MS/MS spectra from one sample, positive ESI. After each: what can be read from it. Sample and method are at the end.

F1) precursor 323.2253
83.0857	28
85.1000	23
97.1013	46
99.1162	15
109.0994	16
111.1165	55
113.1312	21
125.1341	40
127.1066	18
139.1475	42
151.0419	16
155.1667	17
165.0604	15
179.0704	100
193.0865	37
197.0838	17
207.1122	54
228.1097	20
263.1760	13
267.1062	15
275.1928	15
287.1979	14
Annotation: Small ions: 139.1475 C10H19+, 113.1312 C8H17+, 111.1165 C8H15+, 99.1162 C7H15+, 97.1013 C7H13+, 85.1000 C6H13+, 83.0857 C6H11+. No confident formula. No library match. Retention time: 318 s.

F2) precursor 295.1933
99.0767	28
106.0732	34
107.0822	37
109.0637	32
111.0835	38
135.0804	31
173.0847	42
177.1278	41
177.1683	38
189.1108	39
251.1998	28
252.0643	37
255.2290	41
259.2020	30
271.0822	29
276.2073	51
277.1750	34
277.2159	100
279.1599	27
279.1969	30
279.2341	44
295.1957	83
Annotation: Ion formula probably C14H31O4S+. This ion alone may not settle the call. Retention time: 319 s.

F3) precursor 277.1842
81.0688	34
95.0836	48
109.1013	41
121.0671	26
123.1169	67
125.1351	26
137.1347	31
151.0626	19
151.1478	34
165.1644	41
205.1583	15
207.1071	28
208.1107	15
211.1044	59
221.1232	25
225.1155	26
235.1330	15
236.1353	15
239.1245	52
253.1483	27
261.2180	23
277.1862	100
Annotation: Neutral losses: C4H8 to 221.1232. No confident formula. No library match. Retention time: 319 s.

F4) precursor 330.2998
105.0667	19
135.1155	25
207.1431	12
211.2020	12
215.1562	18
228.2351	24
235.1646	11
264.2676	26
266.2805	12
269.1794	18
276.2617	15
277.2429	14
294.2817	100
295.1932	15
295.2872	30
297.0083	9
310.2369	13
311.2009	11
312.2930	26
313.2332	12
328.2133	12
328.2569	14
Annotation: Ion formula C19H40NO3+; adduct and structure open. Retention time: 319 s.

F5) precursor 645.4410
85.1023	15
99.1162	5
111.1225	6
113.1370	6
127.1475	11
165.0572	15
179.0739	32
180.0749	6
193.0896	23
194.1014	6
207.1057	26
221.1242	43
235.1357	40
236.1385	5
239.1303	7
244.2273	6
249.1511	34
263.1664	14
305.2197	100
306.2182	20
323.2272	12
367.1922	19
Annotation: Ion formula C32H69O8S2+; adduct and structure open. Estimated probability 0.95. Retention time: 319 s.
Peaks:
  323.2272 = C16H35O4S+
  263.1664 = C13H27O3S+
  249.1511 = C12H25O3S+
  239.1303 = C10H23O4S+
  235.1357 = C11H23O3S+
  207.1057 = C9H19O3S+
  193.0896 = C8H17O3S+
  179.0739 = C7H15O3S+
  165.0572 = C6H13O3S+
  127.1475 = C9H19+
  99.1162 = C7H15+
  85.1023 = C6H13+

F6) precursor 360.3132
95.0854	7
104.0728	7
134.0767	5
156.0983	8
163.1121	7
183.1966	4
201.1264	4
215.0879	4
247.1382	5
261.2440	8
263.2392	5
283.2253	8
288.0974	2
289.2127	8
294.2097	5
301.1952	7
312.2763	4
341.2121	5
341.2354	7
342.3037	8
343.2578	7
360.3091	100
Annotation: Ion formula probably C20H42NO4+. A better scan would help confirm this. Retention time: 319 s.

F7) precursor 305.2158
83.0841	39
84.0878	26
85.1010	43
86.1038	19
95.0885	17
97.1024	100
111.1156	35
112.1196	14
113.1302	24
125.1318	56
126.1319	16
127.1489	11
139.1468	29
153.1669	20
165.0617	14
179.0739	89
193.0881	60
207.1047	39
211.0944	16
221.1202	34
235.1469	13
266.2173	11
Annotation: Ion formula probably C16H33O3S+. A better scan would help confirm this. Estimated probability 0.74. Retention time: 320 s.
Peaks:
  221.1202 = C10H21O3S+ (loss of C6H12)
  207.1047 = C9H19O3S+ (loss of C7H14)
  193.0881 = C8H17O3S+
  179.0739 = C7H15O3S+
  139.1468 = C10H19+
  127.1489 = C9H19+
  125.1318 = C9H17+
  111.1156 = C8H15+
  85.1010 = C6H13+
  83.0841 = C6H11+

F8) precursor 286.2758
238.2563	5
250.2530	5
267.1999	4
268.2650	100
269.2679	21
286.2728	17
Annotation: Ion C17H36NO2+, likely [M+H]+ of C17H35NO2; structure open. A better scan would help confirm this. Estimated probability 0.86. Retention time: 323 s.
Peaks:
  286.2728 = C17H36NO2+ (precursor)
  268.2650 = C17H34NO+ (loss of H2O)
  250.2530 = C17H32N+ (loss of 2 H2O)

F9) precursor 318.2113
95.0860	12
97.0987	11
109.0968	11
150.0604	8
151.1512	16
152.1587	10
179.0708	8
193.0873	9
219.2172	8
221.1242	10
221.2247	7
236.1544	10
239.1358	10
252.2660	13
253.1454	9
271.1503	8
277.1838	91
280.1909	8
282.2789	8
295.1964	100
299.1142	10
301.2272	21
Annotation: Ion formula probably C16H32NO3S+. A better scan would help confirm this. Much of the strong signal is not assigned to this ion. Retention time: 323 s.

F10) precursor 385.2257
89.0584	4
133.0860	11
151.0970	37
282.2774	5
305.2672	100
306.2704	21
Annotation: Tentatively 2-[2-(2-undecoxyethoxy)ethoxy]ethyl hydrogen sulfate, CCCCCCCCCCCOCCOCCOCCOS(=O)(=O)O or a related isomer (C17H36O7S, [M+H]+). Estimated probability 0.62. Retention time: 326 s.
Peaks:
  305.2672 = C17H37O4+ (loss of SO3)
  151.0970 = C6H15O4+
  133.0860 = C6H13O3+
  89.0584 = C4H9O2+
Chance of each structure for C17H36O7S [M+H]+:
  2-[2-(2-undecoxyethoxy)ethoxy]ethyl hydrogen sulfate, CCCCCCCCCCCOCCOCCOCCOS(=O)(=O)O: 0.62
  something else: 0.38

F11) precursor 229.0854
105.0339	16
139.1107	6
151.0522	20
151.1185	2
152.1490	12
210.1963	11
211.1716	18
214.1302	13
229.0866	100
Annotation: Ion C14H13O3+, likely [M+H]+ of C14H12O3; structure open. Retention time: 328 s.

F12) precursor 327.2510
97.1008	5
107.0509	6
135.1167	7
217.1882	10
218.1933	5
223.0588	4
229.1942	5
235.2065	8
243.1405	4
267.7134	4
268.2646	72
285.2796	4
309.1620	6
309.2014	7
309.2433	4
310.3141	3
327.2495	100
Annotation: Ion formula probably C19H35O4+. A better scan would help confirm this. Retention time: 328 s.

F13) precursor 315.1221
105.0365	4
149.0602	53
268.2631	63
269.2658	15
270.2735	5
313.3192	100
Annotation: Ion formula C18H19O5+; adduct and structure open. Much of the strong signal is not assigned to this ion. Retention time: 329 s.

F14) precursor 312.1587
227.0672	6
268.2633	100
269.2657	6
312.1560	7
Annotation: Ion formula C19H22NO3+; adduct and structure open. A better scan would help confirm this. Much of the strong signal is not assigned to this ion. Retention time: 330 s.

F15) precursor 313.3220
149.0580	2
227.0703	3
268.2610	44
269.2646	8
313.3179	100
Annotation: Ion C19H41N2O+, likely [M+H]+ of C19H40N2O; structure open. A better scan would help confirm this. Estimated probability 0.82. Retention time: 330 s.
Peaks:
  313.3179 = C19H41N2O+ (precursor)
  268.2610 = C17H34NO+ (loss of C2H7N)
Chance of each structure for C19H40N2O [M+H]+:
  N-[3-(dimethylamino)propyl]tetradecanamide, CCCCCCCCCCCCCC(=O)NCCCN(C)C: 0.11
  something else: 0.89

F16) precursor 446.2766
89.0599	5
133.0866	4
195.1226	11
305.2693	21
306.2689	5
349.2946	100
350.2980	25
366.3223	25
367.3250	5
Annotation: Tentatively CCCCCCCCCCCOCCOCCOCCOCCOS(=O)(=O)O or a related isomer (C19H40O8S, [M+NH4]+). Estimated probability 0.61. Retention time: 332 s.
Peaks:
  349.2946 = C19H41O5+ (loss of H3NO3S)
  305.2693 = C17H37O4+
  195.1226 = C8H19O5+
  133.0866 = C6H13O3+
  89.0599 = C4H9O2+
Chance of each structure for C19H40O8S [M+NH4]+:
  CCCCCCCCCCCOCCOCCOCCOCCOS(=O)(=O)O: 0.61
  something else: 0.39

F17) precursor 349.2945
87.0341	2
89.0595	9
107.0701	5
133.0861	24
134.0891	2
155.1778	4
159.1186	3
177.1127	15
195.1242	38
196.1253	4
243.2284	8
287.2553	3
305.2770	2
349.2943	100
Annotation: Ion formula C19H41O5+; adduct and structure open. A better scan would help confirm this. Retention time: 333 s.

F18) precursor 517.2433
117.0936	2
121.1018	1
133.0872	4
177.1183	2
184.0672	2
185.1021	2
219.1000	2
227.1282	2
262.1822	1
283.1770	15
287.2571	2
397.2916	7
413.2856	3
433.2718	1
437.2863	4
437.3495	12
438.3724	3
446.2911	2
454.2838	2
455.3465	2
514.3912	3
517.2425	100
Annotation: Neutral losses: SO3 to 437.2863. Small ions: 121.1018 C9H13+. No confident formula. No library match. Retention time: 337 s.

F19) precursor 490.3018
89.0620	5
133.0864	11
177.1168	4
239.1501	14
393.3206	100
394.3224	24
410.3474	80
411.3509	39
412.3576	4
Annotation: Ion C21H48NO9S+, likely [M+NH4]+ of C21H44O9S; structure open. Retention time: 338 s.

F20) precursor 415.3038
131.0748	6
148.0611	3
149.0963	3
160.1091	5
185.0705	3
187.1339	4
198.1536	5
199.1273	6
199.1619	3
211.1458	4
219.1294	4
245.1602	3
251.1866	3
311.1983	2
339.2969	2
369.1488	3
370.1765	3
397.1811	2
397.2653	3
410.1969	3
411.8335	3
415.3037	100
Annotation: Ion formula probably C21H44NaO6+. This ion alone may not settle the call. Retention time: 339 s.

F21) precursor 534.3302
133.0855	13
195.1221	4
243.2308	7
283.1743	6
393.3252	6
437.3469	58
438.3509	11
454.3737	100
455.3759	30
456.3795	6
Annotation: Ion C23H52NO10S+, likely [M+NH4]+ of C23H48O10S; structure open. Retention time: 339 s.

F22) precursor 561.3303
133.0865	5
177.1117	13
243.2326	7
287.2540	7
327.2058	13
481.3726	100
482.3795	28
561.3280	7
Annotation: Ion formula probably C25H53O11S+. This ion alone may not settle the call. Estimated probability 0.68. Retention time: 342 s.
Peaks:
  561.3280 = C25H53O11S+ (precursor)
  481.3726 = C25H53O8+ (loss of SO3)
  243.2326 = C15H31O2+
  177.1117 = C8H17O4+
  133.0865 = C6H13O3+

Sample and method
Species: Homo sapiens
Instrument: maXis
Preparation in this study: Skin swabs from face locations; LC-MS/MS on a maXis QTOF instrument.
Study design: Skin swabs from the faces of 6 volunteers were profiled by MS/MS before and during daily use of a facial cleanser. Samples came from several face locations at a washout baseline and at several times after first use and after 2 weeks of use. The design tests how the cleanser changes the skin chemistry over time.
Sample: treatment: Colgate facial cleanser; time: day 14, 24 hours after use; material: facial skin swab
Data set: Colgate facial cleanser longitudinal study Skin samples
Keywords: Facial cleanser, skin, temporal
